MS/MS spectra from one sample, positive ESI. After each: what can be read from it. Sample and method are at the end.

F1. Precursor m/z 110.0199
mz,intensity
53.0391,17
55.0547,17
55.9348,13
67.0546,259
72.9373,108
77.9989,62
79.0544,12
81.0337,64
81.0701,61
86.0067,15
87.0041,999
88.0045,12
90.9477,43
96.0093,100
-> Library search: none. No formula scored well. Elutes at 6.6 min.

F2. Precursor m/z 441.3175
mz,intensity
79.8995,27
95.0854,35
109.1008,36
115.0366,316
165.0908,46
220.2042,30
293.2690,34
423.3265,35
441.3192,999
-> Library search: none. No formula scored well. Low-mass fragments fit 109.1008 C8H13+, 95.0854 C7H11+. Elutes at 6.7 min.

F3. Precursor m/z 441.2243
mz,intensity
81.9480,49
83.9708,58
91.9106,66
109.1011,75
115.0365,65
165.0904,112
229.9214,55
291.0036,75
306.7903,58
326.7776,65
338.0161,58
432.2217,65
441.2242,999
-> Tentatively COCC(Cc1ccc(OC)c(OC)c1)C(COC)Cc1ccc(OC)c(OC)c1 or a related isomer (C24H34O6, [M+Na]+). Elutes at 6.7 min.

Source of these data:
Species: Mus musculus
MS platform: Q Exactive
Sample: time: day -1; material: feces; method: C18 reverse phase, positive mode, Q Exactive; strain: C57BL/6N; social defeat: SD; treatment: heat-killed Mycobacterium vaccae immunization (vs vehicle); latitude and longitude as deposited: 40.10 N, 107.25 W; setting: chronic disruption of rhythms
Study: ONR Primary - Stool
